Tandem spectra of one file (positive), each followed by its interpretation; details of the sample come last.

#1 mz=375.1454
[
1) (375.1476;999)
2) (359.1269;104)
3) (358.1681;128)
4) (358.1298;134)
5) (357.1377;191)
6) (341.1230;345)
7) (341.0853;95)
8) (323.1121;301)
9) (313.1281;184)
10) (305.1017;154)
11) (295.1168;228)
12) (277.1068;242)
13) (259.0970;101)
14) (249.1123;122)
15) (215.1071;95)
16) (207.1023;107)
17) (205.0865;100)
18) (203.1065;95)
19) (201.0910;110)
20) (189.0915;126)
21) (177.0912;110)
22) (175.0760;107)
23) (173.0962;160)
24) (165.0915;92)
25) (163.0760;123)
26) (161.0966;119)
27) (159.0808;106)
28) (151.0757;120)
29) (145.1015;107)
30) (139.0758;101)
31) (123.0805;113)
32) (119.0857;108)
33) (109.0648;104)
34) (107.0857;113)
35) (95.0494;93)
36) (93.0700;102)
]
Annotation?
Fragments with one fitting formula: 145.1015 C11H13+, 119.0857 C9H11+, 107.0857 C8H11+, 95.0494 C6H7O+, 93.0700 C7H9+. Elutes at 3.8 min.

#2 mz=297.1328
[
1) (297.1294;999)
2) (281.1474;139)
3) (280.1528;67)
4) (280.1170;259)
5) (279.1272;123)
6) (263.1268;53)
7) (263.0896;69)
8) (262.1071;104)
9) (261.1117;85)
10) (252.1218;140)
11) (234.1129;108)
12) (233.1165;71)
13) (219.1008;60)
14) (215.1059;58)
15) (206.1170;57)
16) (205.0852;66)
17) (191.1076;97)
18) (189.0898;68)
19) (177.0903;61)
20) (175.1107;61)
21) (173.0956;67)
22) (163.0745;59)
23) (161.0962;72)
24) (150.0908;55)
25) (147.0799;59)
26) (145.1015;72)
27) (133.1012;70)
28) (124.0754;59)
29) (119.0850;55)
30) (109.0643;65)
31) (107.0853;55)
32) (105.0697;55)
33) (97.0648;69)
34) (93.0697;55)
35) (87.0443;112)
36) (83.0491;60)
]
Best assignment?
Fragments with one fitting formula: 145.1015 C11H13+, 133.1012 C10H13+, 119.0850 C9H11+, 107.0853 C8H11+, 105.0697 C8H9+, 93.0697 C7H9+, 87.0443 C4H7O2+. Elutes at 3.6 min.

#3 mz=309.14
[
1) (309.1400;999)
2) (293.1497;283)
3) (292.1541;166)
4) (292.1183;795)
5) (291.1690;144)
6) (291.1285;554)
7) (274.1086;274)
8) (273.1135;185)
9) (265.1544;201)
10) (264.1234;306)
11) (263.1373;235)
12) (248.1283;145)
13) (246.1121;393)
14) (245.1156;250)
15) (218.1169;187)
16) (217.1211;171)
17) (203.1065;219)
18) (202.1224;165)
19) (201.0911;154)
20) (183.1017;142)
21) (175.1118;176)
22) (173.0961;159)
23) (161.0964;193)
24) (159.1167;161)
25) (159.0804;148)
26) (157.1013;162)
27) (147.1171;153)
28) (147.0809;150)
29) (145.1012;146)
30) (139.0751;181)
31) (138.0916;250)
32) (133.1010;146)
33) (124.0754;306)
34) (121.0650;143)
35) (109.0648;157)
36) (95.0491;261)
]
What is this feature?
Fragments with one fitting formula: 157.1013 C12H13+, 145.1012 C11H13+, 138.0916 C8H12NO+. Elutes at 3.7 min.

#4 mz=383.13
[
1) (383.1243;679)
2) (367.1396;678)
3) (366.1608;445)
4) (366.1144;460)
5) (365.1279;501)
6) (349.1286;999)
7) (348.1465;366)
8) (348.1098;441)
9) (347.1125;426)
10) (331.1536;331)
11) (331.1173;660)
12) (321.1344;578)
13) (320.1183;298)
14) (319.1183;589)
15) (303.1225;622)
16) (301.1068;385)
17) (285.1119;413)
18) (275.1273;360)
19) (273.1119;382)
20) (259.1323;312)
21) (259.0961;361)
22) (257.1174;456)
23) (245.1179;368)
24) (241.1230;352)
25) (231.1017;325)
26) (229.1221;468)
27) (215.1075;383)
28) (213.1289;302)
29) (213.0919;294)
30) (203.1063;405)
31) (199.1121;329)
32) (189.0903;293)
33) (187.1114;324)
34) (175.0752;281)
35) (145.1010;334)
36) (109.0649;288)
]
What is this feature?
Reads as calcium adduct ion (CaC16H27N2O4S+). Elutes at 3.8 min.

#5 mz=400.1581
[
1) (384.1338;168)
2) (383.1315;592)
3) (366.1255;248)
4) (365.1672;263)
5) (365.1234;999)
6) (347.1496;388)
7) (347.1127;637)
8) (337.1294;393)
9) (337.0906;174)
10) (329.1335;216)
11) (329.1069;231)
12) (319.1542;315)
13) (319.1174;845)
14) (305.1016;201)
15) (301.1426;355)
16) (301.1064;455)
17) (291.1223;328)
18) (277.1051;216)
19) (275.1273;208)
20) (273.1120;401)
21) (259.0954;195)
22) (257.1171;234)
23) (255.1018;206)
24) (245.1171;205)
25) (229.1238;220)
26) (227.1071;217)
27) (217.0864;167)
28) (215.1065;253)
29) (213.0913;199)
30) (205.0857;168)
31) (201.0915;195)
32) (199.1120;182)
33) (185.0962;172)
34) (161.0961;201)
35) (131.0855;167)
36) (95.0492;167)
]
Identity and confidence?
Fragments with one fitting formula: 131.0855 C10H11+, 95.0492 C6H7O+. Elutes at 3.7 min.

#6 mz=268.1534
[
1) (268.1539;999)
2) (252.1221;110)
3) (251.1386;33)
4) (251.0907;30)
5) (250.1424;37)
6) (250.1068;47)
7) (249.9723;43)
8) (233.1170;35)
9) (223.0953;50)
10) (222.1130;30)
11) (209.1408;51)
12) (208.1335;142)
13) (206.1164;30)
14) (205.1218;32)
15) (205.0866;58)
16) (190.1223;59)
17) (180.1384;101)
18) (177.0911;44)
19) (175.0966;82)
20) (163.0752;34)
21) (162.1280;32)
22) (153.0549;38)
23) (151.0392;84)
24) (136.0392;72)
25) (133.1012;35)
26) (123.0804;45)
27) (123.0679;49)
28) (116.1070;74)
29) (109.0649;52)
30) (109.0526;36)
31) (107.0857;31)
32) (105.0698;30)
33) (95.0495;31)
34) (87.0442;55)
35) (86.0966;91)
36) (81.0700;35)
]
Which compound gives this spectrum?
Fragments with one fitting formula: 162.1280 C11H16N+, 153.0549 C8H9O3+, 133.1012 C10H13+, 109.0649 C7H9O+, 107.0857 C8H11+, 105.0698 C8H9+, 95.0495 C6H7O+, 87.0442 C4H7O2+, 86.0966 C5H12N+, 81.0700 C6H9+. Possible markers: 86.0966 (leucine or isoleucine immonium). Elutes at 3.7 min.

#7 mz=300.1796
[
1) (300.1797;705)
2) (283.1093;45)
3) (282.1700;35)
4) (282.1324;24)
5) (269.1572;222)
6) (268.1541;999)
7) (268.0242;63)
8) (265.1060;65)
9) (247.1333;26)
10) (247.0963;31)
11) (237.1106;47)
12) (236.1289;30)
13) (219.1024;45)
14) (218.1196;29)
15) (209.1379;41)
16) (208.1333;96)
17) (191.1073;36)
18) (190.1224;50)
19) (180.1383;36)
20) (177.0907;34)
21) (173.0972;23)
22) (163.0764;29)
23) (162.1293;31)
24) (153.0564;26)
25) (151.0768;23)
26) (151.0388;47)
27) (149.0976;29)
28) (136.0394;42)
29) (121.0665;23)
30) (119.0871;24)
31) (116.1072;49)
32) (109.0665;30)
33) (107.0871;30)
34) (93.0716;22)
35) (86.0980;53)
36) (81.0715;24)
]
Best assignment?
Unknown. Elutes at 3.8 min.

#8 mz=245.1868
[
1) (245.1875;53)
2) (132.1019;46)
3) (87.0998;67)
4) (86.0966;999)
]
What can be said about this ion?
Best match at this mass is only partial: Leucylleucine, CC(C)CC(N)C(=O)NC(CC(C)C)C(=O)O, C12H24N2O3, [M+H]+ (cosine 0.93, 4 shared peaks). Fragments with one fitting formula: 86.0966 C5H12N+. Possible markers: 86.0966 (leucine or isoleucine immonium). Elutes at 3.7 min.

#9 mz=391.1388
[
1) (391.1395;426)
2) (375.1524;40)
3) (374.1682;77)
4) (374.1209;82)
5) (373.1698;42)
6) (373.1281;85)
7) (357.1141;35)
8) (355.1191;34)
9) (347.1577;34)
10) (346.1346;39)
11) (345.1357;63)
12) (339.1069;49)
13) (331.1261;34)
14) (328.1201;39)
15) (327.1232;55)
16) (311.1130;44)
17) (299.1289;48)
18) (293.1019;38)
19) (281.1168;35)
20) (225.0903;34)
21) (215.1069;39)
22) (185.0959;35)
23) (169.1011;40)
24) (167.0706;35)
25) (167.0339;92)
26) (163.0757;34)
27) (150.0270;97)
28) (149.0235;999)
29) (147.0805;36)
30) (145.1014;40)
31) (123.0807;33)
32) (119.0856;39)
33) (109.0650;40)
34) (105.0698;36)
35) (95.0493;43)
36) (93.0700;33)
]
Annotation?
Unknown. Elutes at 3.7 min.

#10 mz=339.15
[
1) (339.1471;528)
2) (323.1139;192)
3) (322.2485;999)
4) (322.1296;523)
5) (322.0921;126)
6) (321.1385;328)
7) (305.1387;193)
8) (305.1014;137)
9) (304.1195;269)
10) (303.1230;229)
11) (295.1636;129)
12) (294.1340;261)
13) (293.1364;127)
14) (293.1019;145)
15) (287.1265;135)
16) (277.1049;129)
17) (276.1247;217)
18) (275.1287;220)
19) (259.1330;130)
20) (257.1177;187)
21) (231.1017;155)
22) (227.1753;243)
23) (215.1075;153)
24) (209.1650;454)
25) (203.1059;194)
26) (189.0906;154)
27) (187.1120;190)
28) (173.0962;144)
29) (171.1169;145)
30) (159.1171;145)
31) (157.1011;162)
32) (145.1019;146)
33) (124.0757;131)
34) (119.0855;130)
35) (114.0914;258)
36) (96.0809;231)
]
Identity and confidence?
Reads as calcium adduct ion (CaC13H31O5S+). Elutes at 3.7 min.

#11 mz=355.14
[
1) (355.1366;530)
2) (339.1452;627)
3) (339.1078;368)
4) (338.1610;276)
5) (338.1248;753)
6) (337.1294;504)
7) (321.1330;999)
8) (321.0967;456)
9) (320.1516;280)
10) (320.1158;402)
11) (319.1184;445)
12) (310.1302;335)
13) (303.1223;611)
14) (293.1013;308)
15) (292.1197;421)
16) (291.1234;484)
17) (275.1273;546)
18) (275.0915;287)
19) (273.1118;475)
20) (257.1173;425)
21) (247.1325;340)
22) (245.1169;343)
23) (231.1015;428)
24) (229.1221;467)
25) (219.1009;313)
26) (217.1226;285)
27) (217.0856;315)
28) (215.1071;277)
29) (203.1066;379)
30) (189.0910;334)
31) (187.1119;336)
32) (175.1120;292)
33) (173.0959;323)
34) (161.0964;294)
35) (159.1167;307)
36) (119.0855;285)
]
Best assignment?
Likely metal adduct ion. Elutes at 3.8 min.

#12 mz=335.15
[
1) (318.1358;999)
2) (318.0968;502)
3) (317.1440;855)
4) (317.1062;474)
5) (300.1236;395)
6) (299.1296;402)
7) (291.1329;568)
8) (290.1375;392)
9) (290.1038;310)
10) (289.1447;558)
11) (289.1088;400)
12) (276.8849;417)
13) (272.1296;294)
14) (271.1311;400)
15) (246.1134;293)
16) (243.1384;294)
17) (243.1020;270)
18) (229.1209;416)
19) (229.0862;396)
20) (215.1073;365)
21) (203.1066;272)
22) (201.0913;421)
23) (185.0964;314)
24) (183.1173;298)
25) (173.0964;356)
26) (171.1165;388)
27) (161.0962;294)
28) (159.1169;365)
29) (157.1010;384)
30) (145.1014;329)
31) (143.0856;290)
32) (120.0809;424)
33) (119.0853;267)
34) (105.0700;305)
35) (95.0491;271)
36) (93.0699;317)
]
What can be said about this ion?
Fragments with one fitting formula: 171.1165 C13H15+, 159.1169 C12H15+, 157.1010 C12H13+, 145.1014 C11H13+, 143.0856 C11H11+, 120.0809 C8H10N+, 119.0853 C9H11+, 105.0700 C8H9+, 93.0699 C7H9+. Possible markers: 120.0809 (phenylalanine immonium). Elutes at 3.8 min.

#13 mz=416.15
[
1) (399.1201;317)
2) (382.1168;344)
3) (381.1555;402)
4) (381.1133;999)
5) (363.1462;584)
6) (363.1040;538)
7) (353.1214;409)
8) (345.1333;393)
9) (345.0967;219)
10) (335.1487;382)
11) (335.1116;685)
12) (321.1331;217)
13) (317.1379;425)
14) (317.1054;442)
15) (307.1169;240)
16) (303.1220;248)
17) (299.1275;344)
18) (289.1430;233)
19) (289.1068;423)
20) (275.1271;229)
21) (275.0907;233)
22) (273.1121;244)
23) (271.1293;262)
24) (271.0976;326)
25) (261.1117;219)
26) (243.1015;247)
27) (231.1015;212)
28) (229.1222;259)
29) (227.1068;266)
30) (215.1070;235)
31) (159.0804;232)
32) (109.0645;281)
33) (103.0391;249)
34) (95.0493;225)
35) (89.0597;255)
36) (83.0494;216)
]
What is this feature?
Fragments with one fitting formula: 103.0391 C4H7O3+, 95.0493 C6H7O+, 89.0597 C4H9O2+, 83.0494 C5H7O+. Possible markers: 89.0597 (polyethylene glycol unit). Elutes at 3.7 min.

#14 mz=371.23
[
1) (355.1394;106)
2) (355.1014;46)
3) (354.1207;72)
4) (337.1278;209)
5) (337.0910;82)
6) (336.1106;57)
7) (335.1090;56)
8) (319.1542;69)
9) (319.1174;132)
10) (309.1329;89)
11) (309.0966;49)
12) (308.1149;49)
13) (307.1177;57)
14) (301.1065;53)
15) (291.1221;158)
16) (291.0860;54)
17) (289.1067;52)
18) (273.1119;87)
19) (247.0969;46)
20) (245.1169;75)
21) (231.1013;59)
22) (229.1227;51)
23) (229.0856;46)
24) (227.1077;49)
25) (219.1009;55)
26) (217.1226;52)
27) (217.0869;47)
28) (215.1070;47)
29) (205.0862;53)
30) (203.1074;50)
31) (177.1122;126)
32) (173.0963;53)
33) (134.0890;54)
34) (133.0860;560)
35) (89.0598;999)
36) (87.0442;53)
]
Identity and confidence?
Fragments with one fitting formula: 89.0598 C4H9O2+, 87.0442 C4H7O2+. Possible markers: 89.0598 (polyethylene glycol unit). Elutes at 3.6 min.

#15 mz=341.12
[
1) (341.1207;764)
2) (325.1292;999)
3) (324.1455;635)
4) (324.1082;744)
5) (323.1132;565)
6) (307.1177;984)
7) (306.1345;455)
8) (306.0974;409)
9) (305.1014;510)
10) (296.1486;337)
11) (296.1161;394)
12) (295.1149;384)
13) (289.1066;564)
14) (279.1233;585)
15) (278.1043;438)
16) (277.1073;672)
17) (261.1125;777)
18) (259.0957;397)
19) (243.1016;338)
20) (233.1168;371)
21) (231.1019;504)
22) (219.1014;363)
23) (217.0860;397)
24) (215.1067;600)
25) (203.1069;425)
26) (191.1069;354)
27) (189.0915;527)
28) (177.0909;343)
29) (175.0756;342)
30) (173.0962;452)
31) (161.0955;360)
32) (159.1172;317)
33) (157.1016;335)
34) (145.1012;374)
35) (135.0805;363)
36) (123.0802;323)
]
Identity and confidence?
Reads as calcium adduct ion (CaC14H25N2O3S+). Elutes at 3.6 min.

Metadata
Source given for the study: environmental samples
Mass spectrometer: Q Exactive
Preparation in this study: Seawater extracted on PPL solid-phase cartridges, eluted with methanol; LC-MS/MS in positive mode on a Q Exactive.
Run details: extract: PPL solid-phase extraction; material: seawater dissolved organic matter; method: positive mode
Study: Marine DOM Hawaii K-Bay Survey
Repository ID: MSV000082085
